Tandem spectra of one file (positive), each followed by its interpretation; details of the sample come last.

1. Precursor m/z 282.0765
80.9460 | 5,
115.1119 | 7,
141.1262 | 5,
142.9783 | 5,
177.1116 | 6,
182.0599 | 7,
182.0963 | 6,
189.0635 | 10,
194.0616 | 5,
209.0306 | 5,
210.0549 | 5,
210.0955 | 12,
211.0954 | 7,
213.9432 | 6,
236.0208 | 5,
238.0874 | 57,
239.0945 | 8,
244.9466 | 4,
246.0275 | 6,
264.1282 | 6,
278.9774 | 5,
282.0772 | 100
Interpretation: Composition C16H12NO4+; not identified further. A better scan would help confirm this. RT = 64 s

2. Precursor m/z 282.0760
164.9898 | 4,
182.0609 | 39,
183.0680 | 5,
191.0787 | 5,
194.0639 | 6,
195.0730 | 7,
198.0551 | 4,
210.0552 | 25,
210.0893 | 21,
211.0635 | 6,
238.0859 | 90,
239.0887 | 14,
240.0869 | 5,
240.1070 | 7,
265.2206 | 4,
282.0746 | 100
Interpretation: Ion formula probably C16H12NO4+. A better scan would help confirm this. RT = 70 s.
Peaks: 282.0746 precursor | 238.0859 C15H12NO2+ (loss of CO2) | 210.0552 C13H8NO2+ (loss of C3H4O2) | 198.0551 C12H8NO2+ (loss of C4H4O2)

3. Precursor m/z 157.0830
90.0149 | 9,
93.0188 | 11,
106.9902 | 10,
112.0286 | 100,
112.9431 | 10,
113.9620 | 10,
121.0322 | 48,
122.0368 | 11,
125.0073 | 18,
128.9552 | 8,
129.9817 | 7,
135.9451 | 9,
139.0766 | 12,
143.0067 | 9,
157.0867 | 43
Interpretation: Ion formula probably C6H14NaO3+. This spectrum alone may not be enough to confirm it. Some main peaks are unassigned, so the spectrum may be mixed. RT = 86 s

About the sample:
Organism listed for the study: Homo sapiens
MS platform: maXis
Study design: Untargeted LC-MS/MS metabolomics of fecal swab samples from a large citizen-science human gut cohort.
Title: AmericanGut3K dataset
MassIVE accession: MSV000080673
